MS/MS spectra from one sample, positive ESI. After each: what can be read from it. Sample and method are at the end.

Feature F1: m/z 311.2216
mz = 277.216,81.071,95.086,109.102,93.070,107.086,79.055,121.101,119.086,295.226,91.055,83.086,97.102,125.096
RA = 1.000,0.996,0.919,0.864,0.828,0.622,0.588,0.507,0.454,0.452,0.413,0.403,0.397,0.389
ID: Fragments with one fitting formula: 125.096 C8H13O+, 121.101 C9H13+, 119.086 C9H11+, 109.102 C8H13+, 107.086 C8H11+, 97.102 C7H13+, 95.086 C7H11+, 93.070 C7H9+, 91.055 C7H7+, 83.086 C6H11+, 81.071 C6H9+, 79.055 C6H7+. Possible markers: 91.055 (benzyl or tropylium). tR 9.9 min.

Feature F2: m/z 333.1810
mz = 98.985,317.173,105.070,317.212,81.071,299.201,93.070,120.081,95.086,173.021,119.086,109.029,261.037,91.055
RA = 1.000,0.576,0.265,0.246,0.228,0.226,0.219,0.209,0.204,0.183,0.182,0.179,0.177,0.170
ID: C18H25N2O4+; most likely C18H24N2O4 as [M+H]+. No structure assigned. This scan alone may not settle the call. (p = 0.71). tR 9.9 min.
Annotated peaks: 120.081 C8H10N+ | 119.086 C9H11+ | 109.029 C6H5O2+ | 105.070 C8H9+ | 95.086 C7H11+ | 93.070 C7H9+ | 91.055 C7H7+ | 81.071 C6H9+

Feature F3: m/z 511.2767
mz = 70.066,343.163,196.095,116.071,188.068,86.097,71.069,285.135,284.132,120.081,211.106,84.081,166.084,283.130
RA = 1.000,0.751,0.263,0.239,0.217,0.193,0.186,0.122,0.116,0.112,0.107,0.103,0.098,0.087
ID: Fragments with one fitting formula: 120.081 C8H10N+, 116.071 C5H10NO2+, 86.097 C5H12N+, 84.081 C5H10N+. Possible markers: 86.097 (leucine or isoleucine immonium). tR 9.9 min.

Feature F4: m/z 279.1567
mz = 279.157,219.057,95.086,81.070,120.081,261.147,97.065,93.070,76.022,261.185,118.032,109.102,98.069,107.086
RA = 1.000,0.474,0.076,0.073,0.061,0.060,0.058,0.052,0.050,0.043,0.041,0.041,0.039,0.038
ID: Mass differences fit H2O to 261.147. Fragments with one fitting formula: 120.081 C8H10N+, 109.102 C8H13+, 107.086 C8H11+, 97.065 C6H9O+, 95.086 C7H11+, 93.070 C7H9+, 81.070 C6H9+. tR 9.9 min.

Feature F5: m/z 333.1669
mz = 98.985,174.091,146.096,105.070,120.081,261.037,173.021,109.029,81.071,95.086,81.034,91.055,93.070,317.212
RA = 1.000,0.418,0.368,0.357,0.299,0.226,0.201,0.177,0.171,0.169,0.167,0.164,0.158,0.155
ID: Fragments with one fitting formula: 146.096 C10H12N+, 120.081 C8H10N+, 109.029 C6H5O2+, 105.070 C8H9+, 95.086 C7H11+, 93.070 C7H9+, 91.055 C7H7+, 81.071 C6H9+, 81.034 C5H5O+. Possible markers: 120.081 (phenylalanine immonium), 91.055 (benzyl or tropylium). tR 10.0 min.

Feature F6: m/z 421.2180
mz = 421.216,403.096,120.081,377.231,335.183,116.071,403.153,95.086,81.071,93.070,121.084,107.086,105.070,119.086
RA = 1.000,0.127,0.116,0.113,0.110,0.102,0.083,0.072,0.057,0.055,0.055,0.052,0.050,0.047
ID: Fragments with one fitting formula: 120.081 C8H10N+, 119.086 C9H11+, 116.071 C5H10NO2+, 107.086 C8H11+, 105.070 C8H9+, 95.086 C7H11+, 93.070 C7H9+, 81.071 C6H9+. Possible markers: 120.081 (phenylalanine immonium). tR 10.0 min.

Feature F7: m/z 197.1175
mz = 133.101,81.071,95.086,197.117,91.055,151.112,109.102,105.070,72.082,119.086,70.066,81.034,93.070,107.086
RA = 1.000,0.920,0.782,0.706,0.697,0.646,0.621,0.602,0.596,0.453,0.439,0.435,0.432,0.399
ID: Mass differences fit CH2O2 to 151.112, CH2O2 + H2O to 133.101. Fragments with one fitting formula: 151.112 C10H15O+, 133.101 C10H13+, 119.086 C9H11+, 109.102 C8H13+, 107.086 C8H11+, 105.070 C8H9+, 95.086 C7H11+, 93.070 C7H9+, 91.055 C7H7+, 81.071 C6H9+, 81.034 C5H5O+. Possible markers: 91.055 (benzyl or tropylium). tR 10.1 min.

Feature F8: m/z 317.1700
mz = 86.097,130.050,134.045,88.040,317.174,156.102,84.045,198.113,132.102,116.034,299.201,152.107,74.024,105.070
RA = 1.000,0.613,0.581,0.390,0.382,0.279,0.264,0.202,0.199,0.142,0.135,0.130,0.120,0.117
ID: Tentative composition C14H25N2O6+. Class: Carboxylic acids and derivatives. (p = 0.85). tR 10.1 min.
Annotated peaks: 317.174 C14H25N2O6+ (precursor) | 198.113 C10H16NO3+ | 156.102 C8H14NO2+ | 152.107 C9H14NO+ | 134.045 C4H8NO4+ | 132.102 C6H14NO2+ | 130.050 C5H8NO3+ | 116.034 C4H6NO3+ | 105.070 C8H9+ | 88.040 C3H6NO2+ | 86.097 C5H12N+ | 84.045 C4H6NO+ | 74.024 C2H4NO2+

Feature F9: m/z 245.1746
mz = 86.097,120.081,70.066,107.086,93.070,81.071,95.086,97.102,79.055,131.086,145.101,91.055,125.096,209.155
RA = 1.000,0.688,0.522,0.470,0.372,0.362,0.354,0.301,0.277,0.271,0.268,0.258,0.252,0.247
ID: Mass differences fit 2 H2O to 209.155. Fragments with one fitting formula: 125.096 C8H13O+, 120.081 C8H10N+, 97.102 C7H13+, 95.086 C7H11+, 86.097 C5H12N+, 81.071 C6H9+, 70.066 C4H8N+. Possible markers: 120.081 (phenylalanine immonium), 86.097 (leucine or isoleucine immonium), 70.066 (proline immonium). tR 10.1 min.

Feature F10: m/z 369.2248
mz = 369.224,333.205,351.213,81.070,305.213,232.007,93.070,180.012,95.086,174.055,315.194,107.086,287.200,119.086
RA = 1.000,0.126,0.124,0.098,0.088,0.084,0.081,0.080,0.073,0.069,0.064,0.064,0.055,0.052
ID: Mass differences fit 2 H2O to 333.205, 3 H2O to 315.194. Fragments with one fitting formula: 119.086 C9H11+, 107.086 C8H11+, 95.086 C7H11+, 93.070 C7H9+, 81.070 C6H9+. tR 10.2 min.

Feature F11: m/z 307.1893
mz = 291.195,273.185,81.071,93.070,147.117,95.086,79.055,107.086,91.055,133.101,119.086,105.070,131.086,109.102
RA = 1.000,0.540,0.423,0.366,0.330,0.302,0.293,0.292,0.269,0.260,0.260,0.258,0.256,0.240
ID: The ion is C18H27O4+. (p = 0.96). tR 10.2 min.
Annotated peaks: 147.117 C11H15+ | 133.101 C10H13+ | 131.086 C10H11+ | 119.086 C9H11+ | 109.102 C8H13+ | 107.086 C8H11+ | 105.070 C8H9+ | 95.086 C7H11+ | 93.070 C7H9+ | 91.055 C7H7+ | 81.071 C6H9+ | 79.055 C6H7+

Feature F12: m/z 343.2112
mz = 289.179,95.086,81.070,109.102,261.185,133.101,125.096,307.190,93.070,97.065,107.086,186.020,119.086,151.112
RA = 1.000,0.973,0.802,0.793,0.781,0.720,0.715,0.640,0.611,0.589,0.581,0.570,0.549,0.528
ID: Mass differences fit 2 H2O to 307.190, 3 H2O to 289.179. Fragments with one fitting formula: 151.112 C10H15O+, 133.101 C10H13+, 125.096 C8H13O+, 119.086 C9H11+, 109.102 C8H13+, 107.086 C8H11+, 97.065 C6H9O+, 95.086 C7H11+, 93.070 C7H9+, 81.070 C6H9+. tR 10.2 min.

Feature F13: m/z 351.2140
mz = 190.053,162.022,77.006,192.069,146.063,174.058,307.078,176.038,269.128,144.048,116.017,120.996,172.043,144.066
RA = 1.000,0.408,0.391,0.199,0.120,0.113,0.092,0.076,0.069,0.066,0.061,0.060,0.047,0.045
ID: Tentative composition C18H32NaO5+. This scan alone may not settle the call. Much of the strong signal is not assigned to this ion. tR 10.2 min.

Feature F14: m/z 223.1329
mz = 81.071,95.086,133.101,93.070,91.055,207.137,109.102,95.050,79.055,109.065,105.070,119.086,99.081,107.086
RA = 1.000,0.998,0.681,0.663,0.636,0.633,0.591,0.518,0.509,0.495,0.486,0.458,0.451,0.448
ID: C13H19O3+; most likely C13H18O3 as [M+H]+. No structure assigned. (p = 0.84). tR 10.3 min.
Annotated peaks: 133.101 C10H13+ (C3H6O3 lost) | 119.086 C9H11+ | 109.102 C8H13+ | 109.065 C7H9O+ | 107.086 C8H11+ | 105.070 C8H9+ | 99.081 C6H11O+ | 95.086 C7H11+ | 95.050 C6H7O+ | 93.070 C7H9+ | 91.055 C7H7+ | 81.071 C6H9+ | 79.055 C6H7+

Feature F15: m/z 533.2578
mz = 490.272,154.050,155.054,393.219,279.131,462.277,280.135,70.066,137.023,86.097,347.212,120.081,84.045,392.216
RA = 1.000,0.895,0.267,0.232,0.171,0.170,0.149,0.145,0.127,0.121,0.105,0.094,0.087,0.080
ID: Fragments with one fitting formula: 154.050 C7H8NO3+, 120.081 C8H10N+, 86.097 C5H12N+, 84.045 C4H6NO+, 70.066 C4H8N+. tR 10.3 min.

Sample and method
Sample origin: Streptomyces pratensis
MS platform: Q Exactive
Medium: SY
Genotype: wild type
Extract: PBS
Dataset: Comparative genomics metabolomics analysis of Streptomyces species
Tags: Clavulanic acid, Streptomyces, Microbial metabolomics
